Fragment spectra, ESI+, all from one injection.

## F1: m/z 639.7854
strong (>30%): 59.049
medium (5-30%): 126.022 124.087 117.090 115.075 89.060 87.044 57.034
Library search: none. No formula scored well. Low-mass fragments fit 124.087 C6H10N3+, 115.075 C6H11O2+, 89.060 C4H9O2+, 87.044 C4H7O2+, 59.049 C3H7O+, 57.034 C3H5O+. Retention time: 3.8 min.

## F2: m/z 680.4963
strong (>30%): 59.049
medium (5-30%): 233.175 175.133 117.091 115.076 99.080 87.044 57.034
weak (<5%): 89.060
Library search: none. No formula scored well. Low-mass fragments fit 117.091 C6H13O2+, 115.076 C6H11O2+, 99.080 C6H11O+, 87.044 C4H7O2+, 59.049 C3H7O+, 57.034 C3H5O+. Retention time: 4.2 min.

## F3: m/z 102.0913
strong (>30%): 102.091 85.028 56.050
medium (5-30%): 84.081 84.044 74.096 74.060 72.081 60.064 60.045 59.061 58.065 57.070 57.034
Ion formula C5H12NO+; adduct and structure open. This scan alone may not settle the call. Retention time: 4.3 min.
Assigned peaks: 56.050 = C3H6N+ loss of C2H6O | 57.034 = C3H5O+ loss of C2H7N | 57.070 = C4H9+ loss of CH3NO | 58.065 = C3H8N+ loss of C2H4O | 60.045 = C2H6NO+ loss of C3H6 | 72.081 = C4H10N+ loss of CH2O | 74.060 = C3H8NO+ loss of C2H4 | 74.096 = C4H12N+ loss of CO | 84.081 = C5H10N+ loss of H2O | 102.091 = precursor

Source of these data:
Species: Mus musculus
Mass spectrometer: Q Exactive
Preparation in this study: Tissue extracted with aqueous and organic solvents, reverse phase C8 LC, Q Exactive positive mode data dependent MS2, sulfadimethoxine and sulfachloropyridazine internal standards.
Time: 89 days post infection
Method: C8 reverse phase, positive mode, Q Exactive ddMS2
Material: small intestine contents
Treatment: Trypanosoma cruzi infection
Project: Mice GIMap Small-Intestine Positive
